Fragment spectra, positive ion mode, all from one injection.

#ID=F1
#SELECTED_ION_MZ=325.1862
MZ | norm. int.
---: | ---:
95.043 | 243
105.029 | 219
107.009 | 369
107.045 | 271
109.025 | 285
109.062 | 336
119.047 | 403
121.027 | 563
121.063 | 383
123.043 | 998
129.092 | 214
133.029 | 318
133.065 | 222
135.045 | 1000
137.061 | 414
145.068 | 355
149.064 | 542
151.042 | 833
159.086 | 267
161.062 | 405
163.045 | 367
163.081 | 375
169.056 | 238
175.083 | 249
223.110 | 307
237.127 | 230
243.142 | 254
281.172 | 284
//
Fragments with one fitting formula: 129.092 C7H13O2+. Elutes at 3.0 min.

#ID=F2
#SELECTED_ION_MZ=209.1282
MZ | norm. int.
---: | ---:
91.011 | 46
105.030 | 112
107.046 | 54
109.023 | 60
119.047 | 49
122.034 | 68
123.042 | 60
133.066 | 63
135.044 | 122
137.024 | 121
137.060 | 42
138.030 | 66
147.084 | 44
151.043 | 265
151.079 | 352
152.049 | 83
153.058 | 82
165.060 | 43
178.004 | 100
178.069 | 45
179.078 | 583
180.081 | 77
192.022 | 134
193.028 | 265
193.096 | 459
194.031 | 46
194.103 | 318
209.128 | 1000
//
Unknown. Elutes at 3.1 min.

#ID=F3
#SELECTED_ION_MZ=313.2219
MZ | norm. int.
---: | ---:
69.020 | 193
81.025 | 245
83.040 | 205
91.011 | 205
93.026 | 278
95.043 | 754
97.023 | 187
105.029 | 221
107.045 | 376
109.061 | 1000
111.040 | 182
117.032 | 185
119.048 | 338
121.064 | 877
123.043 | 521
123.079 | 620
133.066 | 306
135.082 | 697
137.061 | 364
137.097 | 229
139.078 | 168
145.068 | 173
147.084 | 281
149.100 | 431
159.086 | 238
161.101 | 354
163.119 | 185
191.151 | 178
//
Fragments with one fitting formula: 137.097 C9H13O+. Elutes at 3.2 min.

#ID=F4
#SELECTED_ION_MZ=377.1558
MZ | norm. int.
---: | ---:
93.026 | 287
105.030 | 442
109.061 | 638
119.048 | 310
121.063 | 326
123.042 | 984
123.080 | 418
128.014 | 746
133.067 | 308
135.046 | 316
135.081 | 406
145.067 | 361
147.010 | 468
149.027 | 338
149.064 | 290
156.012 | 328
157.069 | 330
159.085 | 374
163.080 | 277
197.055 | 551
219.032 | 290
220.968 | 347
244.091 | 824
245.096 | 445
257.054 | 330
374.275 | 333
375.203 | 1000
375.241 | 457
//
Fragments with one fitting formula: 135.081 C9H11O+, 123.080 C8H11O+. Elutes at 3.3 min.

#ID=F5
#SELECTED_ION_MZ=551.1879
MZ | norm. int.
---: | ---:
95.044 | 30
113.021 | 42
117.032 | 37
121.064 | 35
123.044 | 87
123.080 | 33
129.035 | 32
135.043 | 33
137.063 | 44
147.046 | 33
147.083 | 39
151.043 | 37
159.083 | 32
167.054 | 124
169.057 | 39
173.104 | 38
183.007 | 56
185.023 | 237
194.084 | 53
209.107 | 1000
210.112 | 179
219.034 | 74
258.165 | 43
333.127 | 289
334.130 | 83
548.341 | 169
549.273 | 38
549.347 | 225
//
Candidate ion formulas, none certain: C17H35N4O14S+ (score 0.14, explains 78%). Elutes at 3.4 min.

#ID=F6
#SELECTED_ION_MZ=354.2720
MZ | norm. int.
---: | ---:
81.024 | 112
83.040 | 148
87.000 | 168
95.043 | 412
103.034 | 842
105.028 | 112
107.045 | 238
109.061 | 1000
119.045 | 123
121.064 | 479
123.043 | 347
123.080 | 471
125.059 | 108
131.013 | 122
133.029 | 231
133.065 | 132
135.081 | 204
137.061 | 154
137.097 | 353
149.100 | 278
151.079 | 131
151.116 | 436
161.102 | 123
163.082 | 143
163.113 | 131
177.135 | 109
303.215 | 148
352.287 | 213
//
Fragments with one fitting formula: 135.081 C9H11O+, 125.059 C7H9O2+. Elutes at 3.5 min.

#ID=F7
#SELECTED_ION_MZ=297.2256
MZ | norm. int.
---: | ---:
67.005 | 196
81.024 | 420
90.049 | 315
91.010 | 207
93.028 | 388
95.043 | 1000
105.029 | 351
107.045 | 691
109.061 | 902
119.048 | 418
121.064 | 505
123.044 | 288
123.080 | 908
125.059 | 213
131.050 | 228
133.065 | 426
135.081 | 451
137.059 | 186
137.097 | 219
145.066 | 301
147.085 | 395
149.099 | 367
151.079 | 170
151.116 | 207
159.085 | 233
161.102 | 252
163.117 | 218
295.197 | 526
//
No annotation. Elutes at 3.5 min.

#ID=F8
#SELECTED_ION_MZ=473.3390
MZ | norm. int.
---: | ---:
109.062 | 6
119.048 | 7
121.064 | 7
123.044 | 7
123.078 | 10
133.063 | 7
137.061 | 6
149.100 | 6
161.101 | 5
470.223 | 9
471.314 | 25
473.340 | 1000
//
Fragments with one fitting formula: 121.064 C8H9O+. Elutes at 3.6 min.

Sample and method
Organism or sample type: Pseudo-nitzschia multistriata
MS platform: impact HD
Extract: methanol; C18 solid phase extraction
Material: culture supernatant (exometabolome)
Study: Pseudo-nitzschia multistriata
Accession: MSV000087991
